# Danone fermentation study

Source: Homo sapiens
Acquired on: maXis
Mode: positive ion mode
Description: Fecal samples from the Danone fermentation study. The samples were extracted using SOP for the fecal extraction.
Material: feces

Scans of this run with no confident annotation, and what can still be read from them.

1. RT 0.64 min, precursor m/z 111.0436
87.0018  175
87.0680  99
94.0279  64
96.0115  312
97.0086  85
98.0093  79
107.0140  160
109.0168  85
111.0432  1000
Best ion formula, uncertain: C6H7O2+. This scan alone may not settle the call.

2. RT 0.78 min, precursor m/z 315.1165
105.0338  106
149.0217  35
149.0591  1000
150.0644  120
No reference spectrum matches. Formula candidates: C11H20N2NaO7+ (67% of fragment height).

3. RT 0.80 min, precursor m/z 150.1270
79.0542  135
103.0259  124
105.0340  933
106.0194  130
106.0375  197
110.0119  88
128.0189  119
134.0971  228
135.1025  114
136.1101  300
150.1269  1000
Best ion formula, uncertain: C10H16N+. This scan alone may not settle the call.

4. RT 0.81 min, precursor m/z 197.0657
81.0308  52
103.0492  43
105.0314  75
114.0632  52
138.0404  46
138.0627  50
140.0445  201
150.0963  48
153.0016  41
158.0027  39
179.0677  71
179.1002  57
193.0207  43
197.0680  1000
The ion is C7H9N4O3+. This scan alone may not settle the call.

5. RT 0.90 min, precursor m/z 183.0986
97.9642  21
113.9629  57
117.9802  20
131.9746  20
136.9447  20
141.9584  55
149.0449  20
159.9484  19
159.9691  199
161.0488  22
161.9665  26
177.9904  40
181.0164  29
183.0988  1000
Reads as inorganic or metal-containing ion. This scan alone may not settle the call. Estimated probability 0.78.

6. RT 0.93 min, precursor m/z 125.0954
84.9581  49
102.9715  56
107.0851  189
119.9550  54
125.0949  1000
Likely formula C8H12O ([M+H]+, ion C8H13O+). This scan alone may not settle the call. Estimated probability 0.77.
Ranked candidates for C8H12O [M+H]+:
  0.14 6-Methyl-3,5-heptadien-2-one, CC(=O)C=CC=C(C)C
  0.05 1-(5-methylcyclopenten-1-yl)ethanone, CC(=O)C1=CCCC1C
  0.03 Bicyclo[2,2,2]oct-5-en-2-ol, OC1CC2C=CC1CC2
  0.78 something else
Fragment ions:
  107.0851 = C8H11+ (loss of H2O)
  125.0949 = C8H13O+ (precursor)

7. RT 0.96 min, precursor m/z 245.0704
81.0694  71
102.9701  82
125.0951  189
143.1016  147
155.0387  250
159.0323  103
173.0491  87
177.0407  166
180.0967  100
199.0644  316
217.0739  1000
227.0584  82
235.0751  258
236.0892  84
Reads as metal adduct ion. This scan alone may not settle the call. Estimated probability 0.79.

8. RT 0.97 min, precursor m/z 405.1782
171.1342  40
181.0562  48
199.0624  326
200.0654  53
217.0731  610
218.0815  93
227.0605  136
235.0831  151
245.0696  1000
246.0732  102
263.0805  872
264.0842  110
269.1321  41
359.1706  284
Best ion formula, uncertain: C24H25N2O4+. This scan alone may not settle the call. Estimated probability 0.65.
Fragment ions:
  199.0624 = C12H9NO2+•
  217.0731 = C12H11NO3+•
  218.0815 = C12H12NO3+
  235.0831 = C12H13NO4+•
  245.0696 = C16H9N2O+
  263.0805 = C16H11N2O2+
  269.1321 = C21H17+

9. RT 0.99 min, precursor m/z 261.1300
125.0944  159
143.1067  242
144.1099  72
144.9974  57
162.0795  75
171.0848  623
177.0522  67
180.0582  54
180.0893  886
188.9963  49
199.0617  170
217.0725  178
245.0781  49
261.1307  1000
Best ion formula, uncertain: C10H22NaO6+. This ion alone may not settle the call.

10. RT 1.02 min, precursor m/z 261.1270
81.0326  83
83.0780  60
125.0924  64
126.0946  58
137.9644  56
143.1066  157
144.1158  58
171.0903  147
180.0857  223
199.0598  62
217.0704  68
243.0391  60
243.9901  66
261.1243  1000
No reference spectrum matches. Formula: undetermined. Fragments with one fitting formula: 143.1066 C8H15O2+.

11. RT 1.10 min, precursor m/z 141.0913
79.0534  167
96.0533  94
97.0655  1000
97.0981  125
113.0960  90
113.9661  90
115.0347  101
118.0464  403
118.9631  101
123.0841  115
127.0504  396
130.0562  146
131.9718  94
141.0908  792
The ion is C8H13O2+. This scan alone may not settle the call.

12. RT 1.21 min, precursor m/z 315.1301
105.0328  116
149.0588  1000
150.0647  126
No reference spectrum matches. Formula candidates: C12H19N4O6+ (65% of fragment height).

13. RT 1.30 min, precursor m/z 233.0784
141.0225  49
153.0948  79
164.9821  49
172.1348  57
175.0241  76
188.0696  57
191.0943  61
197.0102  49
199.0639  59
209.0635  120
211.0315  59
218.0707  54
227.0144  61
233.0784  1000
Best ion formula, uncertain: C11H14NaO4+. This scan alone may not settle the call.

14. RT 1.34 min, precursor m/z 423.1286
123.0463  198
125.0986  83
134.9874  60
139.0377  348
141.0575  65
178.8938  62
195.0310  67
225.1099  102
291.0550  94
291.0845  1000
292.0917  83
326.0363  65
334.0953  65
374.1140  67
[M+H]+ of C20H22O10; a weak lead is Oc1ccc(C2Oc3cc(OC4OCC(O)C(O)C4O)cc(O)c3CC2O)cc1O or something close to it. Estimated probability 0.62.
Ranked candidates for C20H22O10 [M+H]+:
  0.22 Oc1ccc(C2Oc3cc(OC4OCC(O)C(O)C4O)cc(O)c3CC2O)cc1O
  0.11 OCC1OC(Oc2cc(O)c3c(c2)OC(c2ccc(O)c(O)c2)C(O)C3)C(O)C1O
  0.67 something else
Fragment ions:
  291.0845 = C15H15O6+

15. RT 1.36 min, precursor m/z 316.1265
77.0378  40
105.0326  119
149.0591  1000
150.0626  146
[M+H]+ of C18H18O5; best candidate, uncertain: Diethylene glycol dibenzoate, O=C(OCCOCCOC(=O)c1ccccc1)c1ccccc1. What was isolated is the M+1 isotope of that ion. Estimated probability 0.65.

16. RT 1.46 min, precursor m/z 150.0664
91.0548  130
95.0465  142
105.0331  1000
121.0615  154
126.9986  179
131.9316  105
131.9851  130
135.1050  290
The ion is C7H8N3O+. This scan alone may not settle the call.

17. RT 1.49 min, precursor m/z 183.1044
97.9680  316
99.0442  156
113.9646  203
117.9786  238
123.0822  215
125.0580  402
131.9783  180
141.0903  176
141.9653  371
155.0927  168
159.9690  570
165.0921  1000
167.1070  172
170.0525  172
Reads as inorganic or metal-containing ion. This scan alone may not settle the call. Estimated probability 0.70.

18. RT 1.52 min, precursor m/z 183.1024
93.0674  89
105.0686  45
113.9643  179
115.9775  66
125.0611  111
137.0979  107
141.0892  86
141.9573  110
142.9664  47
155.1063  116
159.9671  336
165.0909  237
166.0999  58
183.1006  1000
The ion is C10H15O3+. This scan alone may not settle the call.

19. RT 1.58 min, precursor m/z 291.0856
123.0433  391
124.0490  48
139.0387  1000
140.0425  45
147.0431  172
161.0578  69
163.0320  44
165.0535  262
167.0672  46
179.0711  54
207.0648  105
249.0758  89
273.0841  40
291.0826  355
Likely epicatechin, Oc1cc(O)c2c(c1)OC(c1ccc(O)c(O)c1)C(O)C2 (C15H14O6, [M+H]+). Likely class: Flavonoids. Estimated probability 0.81.
Ranked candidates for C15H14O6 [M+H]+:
  0.81 epicatechin, Oc1cc(O)c2c(c1)OC(c1ccc(O)c(O)c1)C(O)C2
  0.19 something else
Fragment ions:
  123.0433 = C7H7O2+
  139.0387 = C7H7O3+
  147.0431 = C9H7O2+
  165.0535 = C9H9O3+
  207.0648 = C11H11O4+ (loss of C4H4O2)
  249.0758 = C13H13O5+ (loss of C2H2O)
  291.0826 = C15H15O6+ (precursor)

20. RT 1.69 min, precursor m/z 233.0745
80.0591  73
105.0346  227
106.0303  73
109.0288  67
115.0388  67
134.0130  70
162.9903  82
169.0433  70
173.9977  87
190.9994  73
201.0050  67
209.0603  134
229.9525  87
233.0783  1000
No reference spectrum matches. Formula: undetermined.

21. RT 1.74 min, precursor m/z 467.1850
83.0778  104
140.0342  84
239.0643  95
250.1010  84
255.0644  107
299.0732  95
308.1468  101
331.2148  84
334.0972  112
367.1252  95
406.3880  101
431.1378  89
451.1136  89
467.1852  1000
[M+H]+ of C23H26N6O3S; best candidate, uncertain: Rogaratinib, COCc1c(-c2cc3cc(C)cc(OC)c3s2)c2c(N)ncnn2c1CN1CCNC(=O)C1. This scan alone may not settle the call. Estimated probability 0.52.
Ranked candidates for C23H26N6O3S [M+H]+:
  0.52 Rogaratinib, COCc1c(-c2cc3cc(C)cc(OC)c3s2)c2c(N)ncnn2c1CN1CCNC(=O)C1
  0.48 something else
Fragment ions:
  140.0342 = C6H6NO3+
  239.0643 = C14H11N2S+
  250.1010 = C12H16N3OS+
  255.0644 = C8H11N6O2S+
  299.0732 = C17H15O3S+
  308.1468 = C20H22NS+
  334.0972 = C14H16N5O3S+
  467.1852 = C23H27N6O3S+ (precursor)

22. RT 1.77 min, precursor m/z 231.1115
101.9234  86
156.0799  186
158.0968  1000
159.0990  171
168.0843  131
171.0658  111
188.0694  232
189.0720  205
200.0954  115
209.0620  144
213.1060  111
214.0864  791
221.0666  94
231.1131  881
Best ion formula, uncertain: C13H15N2O2+. Estimated probability 0.57.
Fragment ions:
  156.0799 = C11H10N+ (loss of C2H5NO2)
  158.0968 = C11H12N+ (loss of C2H3NO2)
  188.0694 = C11H10NO2+ (loss of C2H5N)
  214.0864 = C13H12NO2+ (loss of NH3)
  231.1131 = C13H15N2O2+ (precursor)

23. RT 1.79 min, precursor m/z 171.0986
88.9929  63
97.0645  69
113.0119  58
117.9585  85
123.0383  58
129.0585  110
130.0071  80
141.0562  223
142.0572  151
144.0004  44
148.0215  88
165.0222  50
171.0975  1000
Best ion formula, uncertain: C7H16NaO3+. This scan alone may not settle the call.

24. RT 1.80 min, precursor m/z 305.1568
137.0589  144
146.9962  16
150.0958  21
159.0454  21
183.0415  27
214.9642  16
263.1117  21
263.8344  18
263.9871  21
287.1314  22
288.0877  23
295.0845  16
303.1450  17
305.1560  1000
The ion is C12H26NaO7+. This ion alone may not settle the call.

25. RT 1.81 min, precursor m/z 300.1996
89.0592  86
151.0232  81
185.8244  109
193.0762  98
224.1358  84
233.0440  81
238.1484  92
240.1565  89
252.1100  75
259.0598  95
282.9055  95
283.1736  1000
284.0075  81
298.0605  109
[M+NH4]+ of C12H26O7; best candidate, uncertain: Hexaethylene glycol, OCCOCCOCCOCCOCCOCCO. This scan alone may not settle the call. Estimated probability 0.53.
Ranked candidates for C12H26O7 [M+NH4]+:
  0.53 Hexaethylene glycol, OCCOCCOCCOCCOCCOCCO
  0.47 something else
Fragment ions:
  89.0592 = C4H9O2+
  151.0232 = C4H7O6+
  283.1736 = C12H27O7+ (loss of NH3)

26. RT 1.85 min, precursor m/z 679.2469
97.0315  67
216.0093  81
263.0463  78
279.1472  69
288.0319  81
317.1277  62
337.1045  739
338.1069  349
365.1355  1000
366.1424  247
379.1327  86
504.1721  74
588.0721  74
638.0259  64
Best ion formula, uncertain: C35H35N8O5S+. This scan alone may not settle the call. Estimated probability 0.69.
Ranked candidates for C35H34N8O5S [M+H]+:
  0.19 [C-]#[N+]C(=Cc1cc2c(s1)-c1ccc(N(C)CCOC(=O)NCc3ccc(COc4nc(N)nc5nc[nH]c45)cc3)cc1C2(C)C)C(=O)OC
  0.10 COC(=O)C(C#N)=Cc1cc2c(s1)-c1ccc(N(C)CCOC(=O)NCc3ccc(COc4nc(N)nc5nc[nH]c45)cc3)cc1C2(C)C
  0.71 something else

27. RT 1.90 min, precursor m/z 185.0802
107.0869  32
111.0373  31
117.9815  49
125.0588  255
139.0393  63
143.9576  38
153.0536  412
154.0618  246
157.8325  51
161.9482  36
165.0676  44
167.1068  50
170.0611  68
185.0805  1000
[M+H]+ of C9H12O4; best candidate, uncertain: 3,4,5-Trimethoxyphenol, COc1cc(O)cc(OC)c1OC. This scan alone may not settle the call. Estimated probability 0.54.
Ranked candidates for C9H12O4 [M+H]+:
  0.54 3,4,5-Trimethoxyphenol, COc1cc(O)cc(OC)c1OC
  0.07 2,4,5-trimethoxyphenol, COc1cc(OC)c(OC)cc1O
  0.04 2,3,5-trimethoxyphenol, COc1cc(O)c(OC)c(OC)c1
  0.35 something else
Fragment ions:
  125.0588 = C7H9O2+ (loss of C2H4O2)
  139.0393 = C7H7O3+ (loss of C2H6O)
  153.0536 = C8H9O3+ (loss of CH4O)
  154.0618 = C8H10O3+•
  185.0805 = C9H13O4+ (precursor)

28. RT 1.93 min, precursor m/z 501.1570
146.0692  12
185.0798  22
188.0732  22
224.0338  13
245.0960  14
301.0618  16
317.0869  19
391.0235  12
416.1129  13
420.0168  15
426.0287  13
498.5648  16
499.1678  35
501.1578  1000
Best ion formula, uncertain: C20H30NaO13+. This scan alone may not settle the call.

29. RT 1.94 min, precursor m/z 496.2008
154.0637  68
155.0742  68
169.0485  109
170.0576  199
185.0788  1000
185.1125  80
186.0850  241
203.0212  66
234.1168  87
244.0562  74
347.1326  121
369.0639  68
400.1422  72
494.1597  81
The ion is C20H34NO13+. This scan alone may not settle the call. Much of the strong signal is not assigned to this ion.
